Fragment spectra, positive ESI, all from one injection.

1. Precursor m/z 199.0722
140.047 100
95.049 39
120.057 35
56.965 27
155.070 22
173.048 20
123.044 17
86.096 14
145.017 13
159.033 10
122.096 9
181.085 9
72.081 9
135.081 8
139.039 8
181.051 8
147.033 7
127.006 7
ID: By mass alone: 155.070 C8H11O3+, 139.039 C7H7O3+, 135.081 C9H11O+, 123.044 C7H7O2+, 122.096 C8H12N+, 95.049 C6H7O+, 72.081 C4H10N+. Elutes at 51 s.

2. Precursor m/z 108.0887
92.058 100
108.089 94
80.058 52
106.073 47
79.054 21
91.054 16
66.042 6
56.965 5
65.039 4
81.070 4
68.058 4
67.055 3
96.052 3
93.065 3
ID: Ion formula C8H11+; adduct and structure open. The selected precursor is its M+1 isotope peak. Elutes at 52 s.

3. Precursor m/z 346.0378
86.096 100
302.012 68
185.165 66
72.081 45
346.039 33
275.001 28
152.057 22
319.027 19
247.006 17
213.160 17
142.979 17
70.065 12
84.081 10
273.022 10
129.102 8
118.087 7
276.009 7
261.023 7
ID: Neutral losses: HCN to 319.027. By mass alone: 129.102 C6H13N2O+, 86.096 C5H12N+, 84.081 C5H10N+, 72.081 C4H10N+, 70.065 C4H8N+. Commonly read as 86.096 (leucine or isoleucine immonium), though other structures fit. Elutes at 36 s.

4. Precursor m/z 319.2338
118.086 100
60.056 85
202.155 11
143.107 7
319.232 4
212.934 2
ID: Candidate ion formulas, none certain: C14H31N4O4+ (87% of fragment height). Top candidate: [M+H]+ of C14H30N4O4. Assuming C14H31N4O4+: fragments: 202.155 C9H20N3O2+, 143.107 C8H15O2+, 118.086 C5H12NO2+. Elutes at 50 s.

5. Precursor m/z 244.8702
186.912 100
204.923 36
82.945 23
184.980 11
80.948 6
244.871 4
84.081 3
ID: Likely inorganic or metal-containing ion. (p = 0.80). Elutes at 21 s.

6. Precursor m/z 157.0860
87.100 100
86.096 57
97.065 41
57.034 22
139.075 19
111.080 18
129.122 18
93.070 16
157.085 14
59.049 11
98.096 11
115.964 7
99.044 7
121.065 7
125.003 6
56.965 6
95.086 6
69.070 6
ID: Neutral losses: H2O to 139.075, CH2O2 to 111.080, C2H4O2 to 97.065, CH2O2 + H2O to 93.070. By mass alone: 111.080 C7H11O+, 99.044 C5H7O2+, 97.065 C6H9O+, 95.086 C7H11+, 93.070 C7H9+, 69.070 C5H9+, 59.049 C3H7O+, 57.034 C3H5O+. Elutes at 71 s.

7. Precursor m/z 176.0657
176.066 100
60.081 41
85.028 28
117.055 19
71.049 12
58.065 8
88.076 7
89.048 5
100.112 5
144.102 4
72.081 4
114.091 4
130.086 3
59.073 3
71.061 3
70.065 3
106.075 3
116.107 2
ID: By mass alone: 71.061 C3H7N2+. Elutes at 25 s.

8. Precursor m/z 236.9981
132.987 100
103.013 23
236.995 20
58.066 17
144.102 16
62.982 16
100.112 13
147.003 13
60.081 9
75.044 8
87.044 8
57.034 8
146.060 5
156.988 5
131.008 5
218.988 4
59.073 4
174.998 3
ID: Likely inorganic or metal-containing ion. (p = 0.80). Elutes at 26 s.

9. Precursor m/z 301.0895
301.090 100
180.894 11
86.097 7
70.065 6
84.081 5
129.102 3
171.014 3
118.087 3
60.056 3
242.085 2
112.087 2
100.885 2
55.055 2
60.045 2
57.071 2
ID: By mass alone: 118.087 C5H12NO2+, 112.087 C5H10N3+, 86.097 C5H12N+, 84.081 C5H10N+, 70.065 C4H8N+, 60.045 C2H6NO+, 55.055 C4H7+. Commonly read as 86.097 (leucine or isoleucine immonium), 84.081 (lysine or pipecolate immonium), 70.065 (proline immonium), though other structures fit. Elutes at 33 s.

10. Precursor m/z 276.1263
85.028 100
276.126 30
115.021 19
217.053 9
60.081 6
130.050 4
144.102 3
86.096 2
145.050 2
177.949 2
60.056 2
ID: Best ion formula, uncertain: C12H22NO4S+. (p = 0.88). Elutes at 54 s.
Assigned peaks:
m/z 60.081 C3H10N+
m/z 85.028 C4H5O2+
m/z 115.021 C5H7OS+
m/z 130.050 C5H8NO3+
m/z 217.053 C9H13O4S+ (C3H9N lost)
m/z 276.126 precursor

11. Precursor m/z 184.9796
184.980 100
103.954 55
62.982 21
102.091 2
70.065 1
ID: Likely inorganic or metal-containing ion. (p = 0.65). Elutes at 23 s.

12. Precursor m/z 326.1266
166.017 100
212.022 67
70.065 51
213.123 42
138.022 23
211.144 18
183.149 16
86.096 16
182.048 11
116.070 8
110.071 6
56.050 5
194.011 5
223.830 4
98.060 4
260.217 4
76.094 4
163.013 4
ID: Candidate ion formulas, none certain: C15H21ClN3O3+ (83% of fragment height). By mass alone: 116.070 C5H10NO2+, 110.071 C5H8N3+, 86.096 C5H12N+, 70.065 C4H8N+, 56.050 C3H6N+. Commonly read as 86.096 (leucine or isoleucine immonium), 70.065 (proline immonium), though other structures fit. Elutes at 75 s.

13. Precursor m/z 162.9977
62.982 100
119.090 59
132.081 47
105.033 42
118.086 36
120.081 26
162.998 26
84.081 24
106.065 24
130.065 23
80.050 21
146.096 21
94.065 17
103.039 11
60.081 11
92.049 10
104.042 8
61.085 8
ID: No annotation. Elutes at 24 s.

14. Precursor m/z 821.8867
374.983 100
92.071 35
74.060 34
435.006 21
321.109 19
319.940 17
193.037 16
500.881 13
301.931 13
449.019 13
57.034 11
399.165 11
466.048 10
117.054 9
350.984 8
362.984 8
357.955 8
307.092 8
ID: By mass alone: 117.054 C5H9O3+, 92.071 C3H10NO2+, 74.060 C3H8NO+, 57.034 C3H5O+. Elutes at 30 s.

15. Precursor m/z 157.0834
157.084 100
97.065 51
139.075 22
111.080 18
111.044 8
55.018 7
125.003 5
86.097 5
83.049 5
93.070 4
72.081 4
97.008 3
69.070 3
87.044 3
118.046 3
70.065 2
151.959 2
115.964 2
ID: By mass alone: 111.044 C6H7O2+, 87.044 C4H7O2+, 83.049 C5H7O+. Elutes at 48 s.

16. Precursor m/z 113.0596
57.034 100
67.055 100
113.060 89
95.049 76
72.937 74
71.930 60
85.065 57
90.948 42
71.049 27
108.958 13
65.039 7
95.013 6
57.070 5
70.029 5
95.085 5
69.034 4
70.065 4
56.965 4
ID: Best ion formula, uncertain: C6H9O2+. (p = 0.52). Elutes at 51 s.
Assigned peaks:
m/z 57.034 C3H5O+ (C3H4O lost)
m/z 57.070 C4H9+ (C2O2 lost)
m/z 65.039 C5H5+ (CH4O2 lost)
m/z 67.055 C5H7+ (CH2O2 lost)
m/z 69.034 C4H5O+ (C2H4O lost)
m/z 71.049 C4H7O+ (C2H2O lost)
m/z 85.065 C5H9O+ (CO lost)
m/z 95.049 C6H7O+ (H2O lost)
m/z 113.060 precursor

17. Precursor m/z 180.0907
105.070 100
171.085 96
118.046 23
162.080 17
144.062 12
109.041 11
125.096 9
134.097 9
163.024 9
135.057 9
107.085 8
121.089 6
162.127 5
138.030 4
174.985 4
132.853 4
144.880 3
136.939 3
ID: Neutral losses: H2O to 162.080. By mass alone: 134.097 C9H12N+, 107.085 C8H11+, 105.070 C8H9+. Elutes at 54 s.

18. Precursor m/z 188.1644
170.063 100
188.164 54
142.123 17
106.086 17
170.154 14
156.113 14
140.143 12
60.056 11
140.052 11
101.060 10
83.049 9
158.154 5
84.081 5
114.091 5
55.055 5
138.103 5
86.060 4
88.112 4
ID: C10H22NO2+; most likely C10H21NO2 as [M+H]+. No structure assigned. Elutes at 43 s.

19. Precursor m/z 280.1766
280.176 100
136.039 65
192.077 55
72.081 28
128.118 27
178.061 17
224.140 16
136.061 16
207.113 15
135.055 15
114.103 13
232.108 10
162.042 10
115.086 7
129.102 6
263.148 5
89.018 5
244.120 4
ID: Best ion formula, uncertain: C13H22N5O2+. (p = 0.70). Elutes at 48 s.
Assigned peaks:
m/z 72.081 C4H10N+
m/z 114.103 C5H12N3+
m/z 115.086 C5H11N2O+
m/z 128.118 C6H14N3+
m/z 129.102 C6H13N2O+
m/z 135.055 C7H7N2O+
m/z 136.039 C7H6NO2+
m/z 136.061 C5H6N5+
m/z 162.042 C8H6N2O2+•
m/z 178.061 C8H8N3O2+
m/z 192.077 C9H10N3O2+ (C4H12N2 lost)
m/z 207.113 C11H15N2O2+ (C2H7N3 lost)
m/z 224.140 C11H18N3O2+ (C2H4N2 lost)
m/z 280.176 precursor

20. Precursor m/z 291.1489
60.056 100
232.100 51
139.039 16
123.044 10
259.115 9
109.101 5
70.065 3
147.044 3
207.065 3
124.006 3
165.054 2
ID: Not annotated. Elutes at 64 s.

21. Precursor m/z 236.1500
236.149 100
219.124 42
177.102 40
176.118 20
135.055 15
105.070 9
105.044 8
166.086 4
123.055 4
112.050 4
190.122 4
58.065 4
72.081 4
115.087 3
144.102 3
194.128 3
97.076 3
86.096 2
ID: Best ion formula, uncertain: C11H18N5O+. (p = 0.62). Elutes at 77 s.
Assigned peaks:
m/z 58.065 C3H8N+
m/z 72.081 C4H10N+
m/z 86.096 C5H12N+
m/z 97.076 C5H9N2+
m/z 105.044 C6H5N2+
m/z 105.070 C8H9+
m/z 112.050 C4H6N3O+
m/z 115.087 C5H11N2O+
m/z 123.055 C6H7N2O+
m/z 135.055 C7H7N2O+
m/z 176.118 C10H14N3+ (CH4N2O lost)
m/z 177.102 C10H13N2O+ (CH5N3 lost)
m/z 219.124 C11H15N4O+ (NH3 lost)
m/z 236.149 precursor
Ranked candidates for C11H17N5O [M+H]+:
9% N-[4-(diaminomethylideneamino)butyl]pyridine-4-carboxamide, NC(N)=NCCCCNC(=O)c1ccncc1
7% N-[4-(diaminomethylideneamino)butyl]pyridine-3-carboxamide, NC(N)=NCCCCNC(=O)c1cccnc1
84% something else

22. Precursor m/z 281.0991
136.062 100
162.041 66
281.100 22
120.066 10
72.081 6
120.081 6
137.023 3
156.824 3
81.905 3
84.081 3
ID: Tentatively 3-hydroxy-2-(7H-purin-6-ylcarbamoylamino)butanoic acid, CC(O)C(NC(=O)Nc1ncnc2nc[nH]c12)C(=O)O (C10H12N6O4, [M+H]+). (p = 0.66). Elutes at 57 s.
Assigned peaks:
m/z 72.081 C4H10N+
m/z 120.066 C4H10NO3+
m/z 136.062 C5H6N5+
m/z 162.041 C6H4N5O+
m/z 281.100 precursor
Ranked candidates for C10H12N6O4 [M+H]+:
66% 3-hydroxy-2-(7H-purin-6-ylcarbamoylamino)butanoic acid, CC(O)C(NC(=O)Nc1ncnc2nc[nH]c12)C(=O)O
34% something else

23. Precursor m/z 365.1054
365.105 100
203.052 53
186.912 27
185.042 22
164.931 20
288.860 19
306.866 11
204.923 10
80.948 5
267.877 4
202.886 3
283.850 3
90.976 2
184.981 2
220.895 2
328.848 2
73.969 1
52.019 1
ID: C12H22NaO11+; most likely C12H22O11 as [M+Na]+. No structure assigned. Elutes at 23 s.

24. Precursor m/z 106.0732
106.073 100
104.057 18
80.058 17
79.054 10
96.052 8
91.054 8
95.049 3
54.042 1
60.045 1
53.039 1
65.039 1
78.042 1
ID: Ion formula C8H9+; adduct and structure open. The selected precursor is its M+1 isotope peak. Elutes at 53 s.

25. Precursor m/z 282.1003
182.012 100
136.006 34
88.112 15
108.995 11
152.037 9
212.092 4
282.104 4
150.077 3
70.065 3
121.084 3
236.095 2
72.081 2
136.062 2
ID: Candidate ion formulas, none certain: C10H20NO6S+ (80% of fragment height). Top candidate: [M+H]+ of C10H19NO6S. Assuming C10H20NO6S+: peaks explained: 212.092 C10H14NO4+, 182.012 C4H8NO5S+, 152.037 C4H10NO3S+, 136.006 C3H6NO3S+, 108.995 C2H5O3S+, 88.112 C5H14N+. Elutes at 36 s.

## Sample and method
Source given for the study: environmental samples
Acquired on: Q Exactive
Preparation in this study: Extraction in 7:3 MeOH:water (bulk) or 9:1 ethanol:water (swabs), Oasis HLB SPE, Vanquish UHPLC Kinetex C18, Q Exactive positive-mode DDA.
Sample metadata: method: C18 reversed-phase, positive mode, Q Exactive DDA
Project: Earth Microbiome Project - EMP500 - Metabolomics v2 - Q-Exactive
Accession: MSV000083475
